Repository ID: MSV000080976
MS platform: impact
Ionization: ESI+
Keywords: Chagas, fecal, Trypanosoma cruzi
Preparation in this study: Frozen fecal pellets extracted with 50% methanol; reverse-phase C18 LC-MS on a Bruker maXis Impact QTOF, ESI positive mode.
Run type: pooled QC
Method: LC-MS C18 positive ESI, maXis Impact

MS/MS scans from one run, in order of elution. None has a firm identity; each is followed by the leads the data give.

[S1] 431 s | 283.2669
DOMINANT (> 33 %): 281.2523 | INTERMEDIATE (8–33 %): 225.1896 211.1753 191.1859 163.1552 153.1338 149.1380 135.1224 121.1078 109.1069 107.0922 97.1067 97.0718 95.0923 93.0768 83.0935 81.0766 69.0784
Tentative composition C18H35O2+. Much of the strong signal is not assigned to this ion.

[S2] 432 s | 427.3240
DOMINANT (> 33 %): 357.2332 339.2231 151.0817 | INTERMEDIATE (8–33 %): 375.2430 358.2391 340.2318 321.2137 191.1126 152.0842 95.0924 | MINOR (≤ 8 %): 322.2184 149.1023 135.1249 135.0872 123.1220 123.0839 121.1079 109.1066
Tentative composition C28H43O3+. Much of the strong signal is not assigned to this ion.

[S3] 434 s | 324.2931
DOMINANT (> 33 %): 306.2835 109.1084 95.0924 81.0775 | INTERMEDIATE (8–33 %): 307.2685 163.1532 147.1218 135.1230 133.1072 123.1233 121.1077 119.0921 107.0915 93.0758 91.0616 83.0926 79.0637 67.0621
Tentative composition C20H38NO2+. This scan alone may not settle the call. Much of the strong signal is not assigned to this ion.

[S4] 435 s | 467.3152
DOMINANT (> 33 %): 467.3160 [precursor] | INTERMEDIATE (8–33 %): 317.2502 [C21H33O2+] | MINOR (≤ 8 %): 465.3001 465.2376 357.2408 [C21H34NaO3+] 318.2563 151.0823
Tentative composition C28H44NaO4+. This scan alone may not settle the call. Estimated probability 0.82.

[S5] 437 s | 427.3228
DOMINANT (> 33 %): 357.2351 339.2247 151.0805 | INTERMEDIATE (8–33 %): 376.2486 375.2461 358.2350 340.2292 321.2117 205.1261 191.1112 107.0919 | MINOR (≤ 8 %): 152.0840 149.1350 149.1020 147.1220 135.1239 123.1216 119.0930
Tentative composition C28H43O3+. Much of the strong signal is not assigned to this ion.

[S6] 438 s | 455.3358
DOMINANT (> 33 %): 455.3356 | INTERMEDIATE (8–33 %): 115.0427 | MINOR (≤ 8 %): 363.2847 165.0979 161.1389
Tentative composition C24H48NaO6+. This scan alone may not settle the call.

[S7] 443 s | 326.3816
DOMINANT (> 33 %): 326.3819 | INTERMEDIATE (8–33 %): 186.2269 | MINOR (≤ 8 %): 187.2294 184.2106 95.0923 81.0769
Tentative composition C22H48N+. This scan alone may not settle the call.

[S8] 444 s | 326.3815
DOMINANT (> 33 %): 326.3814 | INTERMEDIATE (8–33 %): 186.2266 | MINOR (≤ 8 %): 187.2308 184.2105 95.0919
Tentative composition C22H48N+. This scan alone may not settle the call.

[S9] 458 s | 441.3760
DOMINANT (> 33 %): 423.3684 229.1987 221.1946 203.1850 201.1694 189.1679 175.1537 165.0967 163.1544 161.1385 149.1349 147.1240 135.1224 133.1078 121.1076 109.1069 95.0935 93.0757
Composition C30H49O2+; not identified further. This scan alone may not settle the call. Much of the strong signal is not assigned to this ion.

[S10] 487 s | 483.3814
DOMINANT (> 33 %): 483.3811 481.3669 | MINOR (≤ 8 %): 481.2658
Tentative composition C30H52NaO3+. This scan alone may not settle the call.

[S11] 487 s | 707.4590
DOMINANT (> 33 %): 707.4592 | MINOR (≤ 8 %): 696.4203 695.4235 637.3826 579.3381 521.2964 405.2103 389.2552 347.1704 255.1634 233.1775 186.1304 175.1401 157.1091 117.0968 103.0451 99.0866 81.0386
Tentative composition C34H68NaO13+. This scan alone may not settle the call.

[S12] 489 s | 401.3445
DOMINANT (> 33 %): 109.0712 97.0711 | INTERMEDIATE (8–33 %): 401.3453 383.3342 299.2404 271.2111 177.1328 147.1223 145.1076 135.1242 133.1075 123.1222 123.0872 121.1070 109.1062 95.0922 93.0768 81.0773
Ion C27H45O2+, likely [M+H]+ of C27H44O2; structure open. Much of the strong signal is not assigned to this ion.

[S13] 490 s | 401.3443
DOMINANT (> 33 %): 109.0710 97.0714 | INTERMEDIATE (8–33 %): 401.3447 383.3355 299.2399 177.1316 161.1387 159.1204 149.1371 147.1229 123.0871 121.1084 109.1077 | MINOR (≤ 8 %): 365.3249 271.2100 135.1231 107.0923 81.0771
Ion C27H45O2+, likely [M+H]+ of C27H44O2; structure open. Much of the strong signal is not assigned to this ion.

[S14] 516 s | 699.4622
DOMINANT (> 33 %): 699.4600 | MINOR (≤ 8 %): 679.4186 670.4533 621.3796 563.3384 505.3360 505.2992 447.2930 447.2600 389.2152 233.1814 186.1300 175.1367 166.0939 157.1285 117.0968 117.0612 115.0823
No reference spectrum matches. No formula scored well.

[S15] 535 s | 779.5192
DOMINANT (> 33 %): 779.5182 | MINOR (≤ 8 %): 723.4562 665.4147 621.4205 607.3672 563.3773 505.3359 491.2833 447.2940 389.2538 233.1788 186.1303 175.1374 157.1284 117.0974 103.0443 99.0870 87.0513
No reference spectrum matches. No formula scored well. Neutral losses: C4H8 to 723.4562.

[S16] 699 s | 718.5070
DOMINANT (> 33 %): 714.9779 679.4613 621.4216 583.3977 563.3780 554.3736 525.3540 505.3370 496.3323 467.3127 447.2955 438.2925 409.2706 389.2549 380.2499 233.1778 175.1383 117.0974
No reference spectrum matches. Ranked ion formulas (unconfirmed): C38H73NO9P+ 0.11.

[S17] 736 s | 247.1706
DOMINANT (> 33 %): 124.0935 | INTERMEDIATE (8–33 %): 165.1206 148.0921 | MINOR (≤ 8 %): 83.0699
Tentative composition C16H23O2+. Much of the strong signal is not assigned to this ion.

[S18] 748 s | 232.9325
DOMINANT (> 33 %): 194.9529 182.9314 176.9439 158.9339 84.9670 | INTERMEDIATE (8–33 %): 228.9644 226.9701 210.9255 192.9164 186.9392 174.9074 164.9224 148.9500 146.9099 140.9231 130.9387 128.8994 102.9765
Likely inorganic or metal-containing ion. Estimated probability 0.80.
